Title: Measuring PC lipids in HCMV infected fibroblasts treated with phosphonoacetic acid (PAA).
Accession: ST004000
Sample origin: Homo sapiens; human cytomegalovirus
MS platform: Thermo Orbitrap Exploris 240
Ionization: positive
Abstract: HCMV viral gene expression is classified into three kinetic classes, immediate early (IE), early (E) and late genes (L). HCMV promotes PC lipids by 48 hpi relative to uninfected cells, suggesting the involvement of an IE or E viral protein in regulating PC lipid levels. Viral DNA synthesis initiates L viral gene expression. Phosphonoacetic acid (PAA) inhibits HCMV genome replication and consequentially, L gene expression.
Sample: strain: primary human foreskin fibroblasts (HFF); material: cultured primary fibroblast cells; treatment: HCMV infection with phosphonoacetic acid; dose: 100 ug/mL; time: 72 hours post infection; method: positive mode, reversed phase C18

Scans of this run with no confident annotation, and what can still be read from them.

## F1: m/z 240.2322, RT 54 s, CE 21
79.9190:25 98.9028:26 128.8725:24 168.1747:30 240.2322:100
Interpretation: Tentative composition C15H30NO+.

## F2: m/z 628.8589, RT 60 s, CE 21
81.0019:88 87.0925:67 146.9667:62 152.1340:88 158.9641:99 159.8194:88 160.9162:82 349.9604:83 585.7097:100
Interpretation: Likely inorganic or metal-containing ion. Estimated probability 0.65.

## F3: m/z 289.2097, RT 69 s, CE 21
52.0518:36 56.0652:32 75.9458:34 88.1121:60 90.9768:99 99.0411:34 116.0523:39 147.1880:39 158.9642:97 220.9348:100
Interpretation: Likely inorganic or metal-containing ion. Estimated probability 0.80. The spectrum may be mixed.

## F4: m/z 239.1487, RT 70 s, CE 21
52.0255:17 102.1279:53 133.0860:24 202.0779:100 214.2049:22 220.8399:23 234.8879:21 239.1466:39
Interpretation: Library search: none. No confident formula. The spectrum may be mixed.

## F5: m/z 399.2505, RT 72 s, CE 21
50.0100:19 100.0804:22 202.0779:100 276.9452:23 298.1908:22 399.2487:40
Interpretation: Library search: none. Formula candidates: C18H40O7P+ (score 0.13, explains 51%).

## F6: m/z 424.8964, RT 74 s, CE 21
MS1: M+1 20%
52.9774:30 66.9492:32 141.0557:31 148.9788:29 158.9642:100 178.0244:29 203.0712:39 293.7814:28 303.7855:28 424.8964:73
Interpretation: Likely inorganic or metal-containing ion. Estimated probability 0.65.

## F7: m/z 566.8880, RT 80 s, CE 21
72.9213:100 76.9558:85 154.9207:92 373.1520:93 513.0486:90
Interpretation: Likely inorganic or metal-containing ion. Estimated probability 0.65.

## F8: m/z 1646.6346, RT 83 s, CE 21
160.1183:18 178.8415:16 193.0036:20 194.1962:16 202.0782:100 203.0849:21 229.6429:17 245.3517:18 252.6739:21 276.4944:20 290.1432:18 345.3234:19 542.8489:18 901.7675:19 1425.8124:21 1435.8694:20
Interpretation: Tentative composition C78H96N13O25S+. Estimated probability 0.70.
Peak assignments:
- 160.1183: C5H14N5O+
- 290.1432: C14H20N5S+

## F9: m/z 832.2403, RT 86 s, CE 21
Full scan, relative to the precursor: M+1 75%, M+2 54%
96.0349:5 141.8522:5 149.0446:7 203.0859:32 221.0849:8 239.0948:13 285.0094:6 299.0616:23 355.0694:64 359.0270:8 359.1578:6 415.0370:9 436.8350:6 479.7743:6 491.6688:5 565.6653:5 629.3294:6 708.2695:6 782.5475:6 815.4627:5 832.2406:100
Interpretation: Likely siloxane background ion. Estimated probability 0.95.

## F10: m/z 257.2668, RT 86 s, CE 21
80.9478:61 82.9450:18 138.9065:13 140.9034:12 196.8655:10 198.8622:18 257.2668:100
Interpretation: Likely inorganic or metal-containing ion. Estimated probability 0.80. The spectrum may be mixed.

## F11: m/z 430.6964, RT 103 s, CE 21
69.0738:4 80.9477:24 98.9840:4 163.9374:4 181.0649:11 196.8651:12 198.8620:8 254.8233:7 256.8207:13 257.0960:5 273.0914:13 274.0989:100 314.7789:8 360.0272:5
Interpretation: Likely inorganic or metal-containing ion. A better scan would help confirm this. Estimated probability 0.78. The spectrum may be mixed.

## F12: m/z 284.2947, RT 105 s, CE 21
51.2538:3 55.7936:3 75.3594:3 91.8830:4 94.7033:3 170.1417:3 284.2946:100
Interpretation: Tentative composition C18H38NO+. A better scan would help confirm this.

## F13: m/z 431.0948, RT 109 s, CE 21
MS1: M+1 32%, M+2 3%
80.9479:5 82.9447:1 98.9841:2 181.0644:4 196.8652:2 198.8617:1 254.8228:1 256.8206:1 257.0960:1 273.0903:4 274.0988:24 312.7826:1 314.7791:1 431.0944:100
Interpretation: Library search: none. Formula candidates: C25H19O5S+ (score 0.20, explains 41%).

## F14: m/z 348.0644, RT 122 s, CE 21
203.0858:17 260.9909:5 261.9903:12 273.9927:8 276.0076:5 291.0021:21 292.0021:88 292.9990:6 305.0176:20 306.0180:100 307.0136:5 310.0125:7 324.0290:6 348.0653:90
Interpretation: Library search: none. Formula candidates: C15H14N3O5S+ (score 0.10, explains 38%). Precursor loses C3H6 to 306.0180, C4H8 to 292.0021. The spectrum may be mixed.

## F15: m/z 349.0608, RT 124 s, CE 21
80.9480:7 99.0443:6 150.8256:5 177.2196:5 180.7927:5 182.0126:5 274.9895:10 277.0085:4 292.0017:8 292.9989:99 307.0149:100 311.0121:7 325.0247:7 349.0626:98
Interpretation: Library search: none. No confident formula. Precursor loses C3H6 to 307.0149, C4H8 to 292.9989.

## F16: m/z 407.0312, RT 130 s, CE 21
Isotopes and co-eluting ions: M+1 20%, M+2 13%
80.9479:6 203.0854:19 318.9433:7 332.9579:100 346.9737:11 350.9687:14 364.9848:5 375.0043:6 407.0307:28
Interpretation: Likely inorganic or metal-containing ion. Estimated probability 0.80.

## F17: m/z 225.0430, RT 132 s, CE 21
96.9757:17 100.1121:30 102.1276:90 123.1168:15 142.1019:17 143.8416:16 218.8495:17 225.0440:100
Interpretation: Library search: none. No confident formula. The spectrum may be mixed.

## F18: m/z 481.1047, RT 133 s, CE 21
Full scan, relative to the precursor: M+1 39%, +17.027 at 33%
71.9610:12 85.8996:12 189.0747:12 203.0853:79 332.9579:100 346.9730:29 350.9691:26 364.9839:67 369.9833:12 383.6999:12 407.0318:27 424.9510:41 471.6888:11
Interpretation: Likely inorganic or metal-containing ion. Estimated probability 0.80.

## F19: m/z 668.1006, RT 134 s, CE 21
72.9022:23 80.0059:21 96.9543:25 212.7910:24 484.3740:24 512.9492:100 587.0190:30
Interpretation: Likely inorganic or metal-containing ion. Estimated probability 0.65.
